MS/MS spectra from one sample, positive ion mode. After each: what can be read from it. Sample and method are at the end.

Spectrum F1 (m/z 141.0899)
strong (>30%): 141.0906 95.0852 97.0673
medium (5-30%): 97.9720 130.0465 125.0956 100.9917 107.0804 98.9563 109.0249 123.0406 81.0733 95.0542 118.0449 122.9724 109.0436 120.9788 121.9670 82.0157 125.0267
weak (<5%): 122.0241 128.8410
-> Precursor loses CH2O2 to 95.0852, C3H9N to 82.0157. Fragments with one fitting formula: 95.0852 C7H11+. RT 0.8 min.

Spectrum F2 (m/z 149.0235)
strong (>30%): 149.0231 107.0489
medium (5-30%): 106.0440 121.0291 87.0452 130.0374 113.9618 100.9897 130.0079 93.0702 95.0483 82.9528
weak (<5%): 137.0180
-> Ion formula probably C8H5O3+. This spectrum alone may not be enough to confirm it. RT 2.3 min.

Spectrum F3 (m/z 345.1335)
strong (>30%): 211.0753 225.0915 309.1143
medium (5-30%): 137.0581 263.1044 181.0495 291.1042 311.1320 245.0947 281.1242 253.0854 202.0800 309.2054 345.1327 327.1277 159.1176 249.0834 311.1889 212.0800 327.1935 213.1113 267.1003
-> C19H21O6+; most likely C19H20O6 as [M+H]+. No structure assigned. RT 3.0 min.

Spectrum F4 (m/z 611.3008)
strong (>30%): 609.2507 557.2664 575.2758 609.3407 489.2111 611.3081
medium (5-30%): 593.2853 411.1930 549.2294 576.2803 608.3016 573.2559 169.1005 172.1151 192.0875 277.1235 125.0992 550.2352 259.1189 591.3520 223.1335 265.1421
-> Precursor loses 3 H2O to 557.2664. Fragments with one fitting formula: 169.1005 C13H13+. RT 5.1 min.

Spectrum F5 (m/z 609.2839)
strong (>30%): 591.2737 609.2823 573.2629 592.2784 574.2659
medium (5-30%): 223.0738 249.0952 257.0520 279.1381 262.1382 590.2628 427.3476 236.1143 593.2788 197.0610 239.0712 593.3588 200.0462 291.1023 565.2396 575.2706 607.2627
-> Precursor loses H2O to 591.2737, 2 H2O to 573.2629. RT 6.1 min.

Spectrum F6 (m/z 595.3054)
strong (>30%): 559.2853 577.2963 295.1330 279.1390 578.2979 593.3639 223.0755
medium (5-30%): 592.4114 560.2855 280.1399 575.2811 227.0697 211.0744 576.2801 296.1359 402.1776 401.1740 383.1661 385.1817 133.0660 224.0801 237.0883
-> Precursor loses H2O to 577.2963, 2 H2O to 559.2853. RT 6.4 min.

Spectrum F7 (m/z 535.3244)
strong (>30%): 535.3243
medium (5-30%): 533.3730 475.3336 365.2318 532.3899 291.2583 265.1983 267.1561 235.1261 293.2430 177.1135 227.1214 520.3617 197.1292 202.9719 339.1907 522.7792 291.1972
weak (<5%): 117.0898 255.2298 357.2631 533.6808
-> No confident match or formula. RT 7.2 min.

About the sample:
Listed for the study as a whole: Homo sapiens, environmental samples
Acquired on: maXis
Preparation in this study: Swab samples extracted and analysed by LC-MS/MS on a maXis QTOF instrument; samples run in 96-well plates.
Material: house floor surface
Project: Amazon skin and environmental samples
Tags: Amazon, skin, environment
